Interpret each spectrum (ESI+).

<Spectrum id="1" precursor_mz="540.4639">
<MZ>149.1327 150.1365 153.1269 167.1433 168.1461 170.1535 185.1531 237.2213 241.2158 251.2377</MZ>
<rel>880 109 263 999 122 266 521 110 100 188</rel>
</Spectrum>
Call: Best ion formula, uncertain: C32H62NO5+. Confidence 0.51. tR 6.7 min.
Peaks: m/z 149.1327 C11H17+; m/z 153.1269 C10H17O+; m/z 167.1433 C11H19O+; m/z 170.1535 C10H20NO+; m/z 185.1531 C11H21O2+; m/z 237.2213 C16H29O+; m/z 241.2158 C15H29O2+

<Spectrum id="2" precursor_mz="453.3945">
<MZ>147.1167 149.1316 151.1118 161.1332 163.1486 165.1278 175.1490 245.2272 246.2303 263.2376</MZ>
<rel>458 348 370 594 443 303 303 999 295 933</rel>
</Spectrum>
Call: Ion C28H53O4+, likely [M+H]+ of C28H52O4; structure open. Confidence 0.99. tR 6.8 min.
Peaks: m/z 147.1167 C11H15+; m/z 149.1316 C11H17+; m/z 151.1118 C10H15O+; m/z 163.1486 C12H19+; m/z 165.1278 C11H17O+; m/z 263.2376 C18H31O+

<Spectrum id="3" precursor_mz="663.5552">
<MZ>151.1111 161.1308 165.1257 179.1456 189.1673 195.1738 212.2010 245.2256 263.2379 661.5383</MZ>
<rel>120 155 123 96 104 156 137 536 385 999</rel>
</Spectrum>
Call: Best ion formula, uncertain: C41H75O6+. tR 7.6 min.

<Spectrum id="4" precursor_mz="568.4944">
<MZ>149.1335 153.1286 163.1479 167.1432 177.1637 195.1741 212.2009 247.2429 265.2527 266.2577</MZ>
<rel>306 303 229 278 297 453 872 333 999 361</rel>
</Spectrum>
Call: Ion C34H66NO5+, likely [M+H]+ of C34H65NO5; structure open. Confidence 0.75. tR 6.8 min.
Peaks: m/z 163.1479 C12H19+; m/z 167.1432 C11H19O+; m/z 177.1637 C13H21+; m/z 195.1741 C13H23O+; m/z 212.2009 C13H26NO+; m/z 265.2527 C18H33O+
Structure candidates for C34H65NO5 [M+H]+, most likely first: 2-(7-nonadecanoyloxytridecanoylamino)acetic acid, CCCCCCCCCCCCCCCCCCC(=O)OC(CCCCCC)CCCCCC(=O)NCC(=O)O 0.10; 2-(8-heptadecanoyloxypentadecanoylamino)acetic acid, CCCCCCCCCCCCCCCCC(=O)OC(CCCCCCC)CCCCCCC(=O)NCC(=O)O 0.07; 2-(9-tetradecanoyloxyoctadecanoylamino)acetic acid, CCCCCCCCCCCCCC(=O)OC(CCCCCCCCC)CCCCCCCC(=O)NCC(=O)O 0.06; 3-[6-(decanoylamino)hexanoyloxy]octadecanoic acid, CCCCCCCCCCCCCCCC(CC(=O)O)OC(=O)CCCCCNC(=O)CCCCCCCCC 0.06; 2-(9-decanoyloxydocosanoylamino)acetic acid, CCCCCCCCCCCCCC(CCCCCCCC(=O)NCC(=O)O)OC(=O)CCCCCCCCC 0.05; something else 0.66

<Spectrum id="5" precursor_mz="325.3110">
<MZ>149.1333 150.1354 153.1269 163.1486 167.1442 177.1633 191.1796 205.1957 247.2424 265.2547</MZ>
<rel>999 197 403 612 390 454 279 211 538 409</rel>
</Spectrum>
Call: No annotation. tR 6.6 min.

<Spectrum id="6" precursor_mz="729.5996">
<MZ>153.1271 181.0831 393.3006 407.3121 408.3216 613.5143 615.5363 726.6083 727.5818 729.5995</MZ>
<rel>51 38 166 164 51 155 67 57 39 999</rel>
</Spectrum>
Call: Ranked ion formulas (unconfirmed): C41H81N2O8+ (score 0.60, explains 86%). Assuming C41H81N2O8+: main product ions: 615.5363 C40H71O4+, 613.5143 C35H69N2O6+, 407.3121 C20H43N2O6+, 393.3006 C24H41O4+, 153.1271 C10H17O+. tR 8.2 min.

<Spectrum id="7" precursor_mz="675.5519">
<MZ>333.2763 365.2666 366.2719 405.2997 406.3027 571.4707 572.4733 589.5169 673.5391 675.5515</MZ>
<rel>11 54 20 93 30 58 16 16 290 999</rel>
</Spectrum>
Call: Best ion formula, uncertain: C40H76NaO6+. tR 8.1 min.

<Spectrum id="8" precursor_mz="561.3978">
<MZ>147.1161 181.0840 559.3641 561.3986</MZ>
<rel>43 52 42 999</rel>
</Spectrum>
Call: Best ion formula, uncertain: C28H58NaO9+. Confidence 0.54. tR 8.5 min.
Peaks: m/z 147.1161 C11H15+; m/z 561.3986 C28H58NaO9+ (precursor)
Structure candidates for C28H58O9 [M+Na]+, most likely first: Octaethylene glycol monododecyl ether, CCCCCCCCCCCCOCCOCCOCCOCCOCCOCCOCCOCCO 0.28; something else 0.72

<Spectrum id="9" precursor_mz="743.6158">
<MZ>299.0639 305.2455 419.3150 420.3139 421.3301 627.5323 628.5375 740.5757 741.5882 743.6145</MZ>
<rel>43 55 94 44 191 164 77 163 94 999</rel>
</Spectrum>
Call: Best ion formula, uncertain: C45H84NaO6+. tR 7.9 min.

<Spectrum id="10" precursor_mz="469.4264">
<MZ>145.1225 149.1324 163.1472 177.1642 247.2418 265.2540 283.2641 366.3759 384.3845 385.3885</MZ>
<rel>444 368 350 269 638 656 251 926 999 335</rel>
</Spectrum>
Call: Composition C29H57O4+; not identified further. This scan alone may not settle the call. tR 7.4 min.

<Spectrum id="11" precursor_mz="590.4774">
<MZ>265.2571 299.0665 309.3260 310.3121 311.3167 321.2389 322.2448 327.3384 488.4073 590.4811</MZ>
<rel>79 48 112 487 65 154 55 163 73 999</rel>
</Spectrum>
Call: No annotation. tR 7.2 min.

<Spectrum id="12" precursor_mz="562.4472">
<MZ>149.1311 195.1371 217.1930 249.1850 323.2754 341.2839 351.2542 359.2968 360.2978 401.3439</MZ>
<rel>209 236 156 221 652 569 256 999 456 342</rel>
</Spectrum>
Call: Best ion formula, uncertain: C34H60NO5+. tR 7.1 min.

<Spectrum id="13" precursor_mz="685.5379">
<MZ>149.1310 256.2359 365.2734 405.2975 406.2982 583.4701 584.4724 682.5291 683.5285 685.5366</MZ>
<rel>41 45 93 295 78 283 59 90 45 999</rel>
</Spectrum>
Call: Best ion formula, uncertain: C41H74NaO6+. This ion alone may not settle the call. Confidence 0.69. tR 7.6 min.

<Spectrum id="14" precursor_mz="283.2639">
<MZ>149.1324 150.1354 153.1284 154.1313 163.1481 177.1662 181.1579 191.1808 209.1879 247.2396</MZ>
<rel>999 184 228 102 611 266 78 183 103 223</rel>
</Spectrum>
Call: Best ion formula, uncertain: C18H35O2+. May be an in-source fragment. tR 6.6 min.

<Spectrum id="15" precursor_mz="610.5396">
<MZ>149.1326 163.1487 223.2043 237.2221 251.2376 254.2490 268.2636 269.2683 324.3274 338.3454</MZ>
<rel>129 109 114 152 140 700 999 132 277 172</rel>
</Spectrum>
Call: Best ion formula, uncertain: C37H72NO5+. tR 7.6 min.

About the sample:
Mass spectrometer: maXis
Study design: Synthetic mixtures of acyl esters were made by esterification with fatty acids of different chain lengths and analysed by LC-MS/MS to create reference MS/MS spectra. These spectra support reverse metabolomics searches of public data. No biological comparison is designed.
Run type: standard
Material: synthetic acyl ester mixture with fatty acid C5:0
Method: LC-MS/MS, maXis Q-ToF, positive mode
Dataset: Synthetic mixtures of acyl esters
